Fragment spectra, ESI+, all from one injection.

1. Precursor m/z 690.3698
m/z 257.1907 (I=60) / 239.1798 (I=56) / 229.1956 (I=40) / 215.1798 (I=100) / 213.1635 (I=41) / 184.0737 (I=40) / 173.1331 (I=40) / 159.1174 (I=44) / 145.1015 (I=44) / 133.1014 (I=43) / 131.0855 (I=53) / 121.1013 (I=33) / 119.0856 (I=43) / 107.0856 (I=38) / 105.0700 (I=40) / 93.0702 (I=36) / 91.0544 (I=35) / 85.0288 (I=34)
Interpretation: Candidate ion formulas, none certain: C33H56NO14+ (100% of fragment height). The first would be C33H52O14 as [M+NH4]+. If C33H56NO14+: peaks explained: 257.1907 C18H25O+, 239.1798 C18H23+, 229.1956 C17H25+, 215.1798 C16H23+, 213.1635 C16H21+, 173.1331 C13H17+, 159.1174 C12H15+, 145.1015 C11H13+, 133.1014 C10H13+, 131.0855 C10H11+, 121.1013 C9H13+, 119.0856 C9H11+, 107.0856 C8H11+, 105.0700 C8H9+, 93.0702 C7H9+, 91.0544 C7H7+, 85.0288 C4H5O2+. Retention time: 8.9 min.

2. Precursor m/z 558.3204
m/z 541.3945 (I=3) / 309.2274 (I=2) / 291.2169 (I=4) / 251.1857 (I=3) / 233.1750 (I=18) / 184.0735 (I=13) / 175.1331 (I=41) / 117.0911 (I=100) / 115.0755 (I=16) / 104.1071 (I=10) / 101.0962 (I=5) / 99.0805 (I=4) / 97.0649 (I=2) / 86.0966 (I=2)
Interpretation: A weak lead: LPC 20:5;O, C28H48NO8P, [M+H]+. Retention time: 8.3 min.
Assigned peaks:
99.0805 C6H11O+
101.0962 C6H13O+
104.1071 C5H14NO+
115.0755 C6H11O2+
117.0911 C6H13O2+
175.1331 C9H19O3+
184.0735 C5H15NO4P+
233.1750 C12H25O4+
291.2169 C15H31O5+

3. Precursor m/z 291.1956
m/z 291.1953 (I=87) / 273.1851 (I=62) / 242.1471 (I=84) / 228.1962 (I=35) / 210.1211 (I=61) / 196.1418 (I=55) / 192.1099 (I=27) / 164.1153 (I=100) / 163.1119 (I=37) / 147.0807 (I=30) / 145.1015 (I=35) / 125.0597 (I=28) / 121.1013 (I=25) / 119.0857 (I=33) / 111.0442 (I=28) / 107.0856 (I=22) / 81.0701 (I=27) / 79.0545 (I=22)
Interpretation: Best ion formula, uncertain: C18H27O3+. Retention time: 8.4 min.
Assigned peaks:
79.0545 C6H7+
81.0701 C6H9+
107.0856 C8H11+
111.0442 C6H7O2+
119.0857 C9H11+
121.1013 C9H13+
125.0597 C7H9O2+
145.1015 C11H13+
147.0807 C10H11O+
163.1119 C11H15O+
273.1851 C18H25O2+ (H2O lost)
291.1953 precursor

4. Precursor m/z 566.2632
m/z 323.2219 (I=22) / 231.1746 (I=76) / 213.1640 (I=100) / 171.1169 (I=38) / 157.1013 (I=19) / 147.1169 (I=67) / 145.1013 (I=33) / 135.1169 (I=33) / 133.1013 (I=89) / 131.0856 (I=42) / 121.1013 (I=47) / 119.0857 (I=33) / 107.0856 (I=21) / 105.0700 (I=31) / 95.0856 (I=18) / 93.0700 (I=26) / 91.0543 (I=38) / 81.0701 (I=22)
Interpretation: A weak lead: SQMG 16:4, C25H40O11S, [M+NH4]+. Retention time: 8.8 min.
Assigned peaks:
81.0701 C6H9+
91.0543 C7H7+
93.0700 C7H9+
95.0856 C7H11+
105.0700 C8H9+
107.0856 C8H11+
119.0857 C9H11+
121.1013 C9H13+
131.0856 C10H11+
133.1013 C10H13+
135.1169 C10H15+
145.1013 C11H13+
147.1169 C11H15+
157.1013 C12H13+
171.1169 C13H15+
213.1640 C16H21+
231.1746 C16H23O+
323.2219 C19H31O4+

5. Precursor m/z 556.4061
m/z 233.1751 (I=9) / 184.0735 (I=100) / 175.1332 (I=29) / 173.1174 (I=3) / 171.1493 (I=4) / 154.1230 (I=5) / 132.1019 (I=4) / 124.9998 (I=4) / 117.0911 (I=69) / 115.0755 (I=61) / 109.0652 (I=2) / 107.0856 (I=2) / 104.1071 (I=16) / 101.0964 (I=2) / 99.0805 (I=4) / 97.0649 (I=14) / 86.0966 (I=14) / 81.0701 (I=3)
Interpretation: Low-mass fragments fit 154.1230 C9H16NO+, 117.0911 C6H13O2+, 115.0755 C6H11O2+, 104.1071 C5H14NO+, 97.0649 C6H9O+, 86.0966 C5H12N+. Retention time: 8.6 min.

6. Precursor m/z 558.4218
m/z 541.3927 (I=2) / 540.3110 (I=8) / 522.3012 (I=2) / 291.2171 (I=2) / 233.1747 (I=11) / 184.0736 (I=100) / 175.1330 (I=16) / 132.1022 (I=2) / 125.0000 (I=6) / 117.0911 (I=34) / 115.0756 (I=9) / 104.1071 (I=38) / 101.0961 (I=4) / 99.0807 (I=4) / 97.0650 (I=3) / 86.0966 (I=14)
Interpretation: Low-mass fragments fit 117.0911 C6H13O2+, 115.0756 C6H11O2+, 104.1071 C5H14NO+, 86.0966 C5H12N+. Retention time: 8.6 min.

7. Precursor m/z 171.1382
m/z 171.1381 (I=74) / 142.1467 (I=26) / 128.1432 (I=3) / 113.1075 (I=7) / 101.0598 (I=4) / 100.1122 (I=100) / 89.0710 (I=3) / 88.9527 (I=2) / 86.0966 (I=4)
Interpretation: C10H19O2+; most likely C10H18O2 as [M+H]+. No structure assigned. Much of the strong signal is not assigned to this ion. Retention time: 8.5 min.

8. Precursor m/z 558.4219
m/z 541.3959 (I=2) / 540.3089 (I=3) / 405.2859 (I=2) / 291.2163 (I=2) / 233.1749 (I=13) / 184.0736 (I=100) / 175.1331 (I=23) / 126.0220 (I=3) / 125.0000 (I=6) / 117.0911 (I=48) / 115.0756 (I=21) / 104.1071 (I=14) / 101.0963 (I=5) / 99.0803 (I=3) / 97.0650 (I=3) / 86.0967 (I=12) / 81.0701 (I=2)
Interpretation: Low-mass fragments fit 117.0911 C6H13O2+, 115.0756 C6H11O2+, 104.1071 C5H14NO+, 101.0963 C6H13O+, 86.0967 C5H12N+. Retention time: 8.5 min.

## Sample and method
Source given for the study: Ocean Environmental Samples
Acquired on: Q Exactive
Method: Q Exactive LC-MS
Study: 220420 PlumesBlooms EnvMetabOrbi
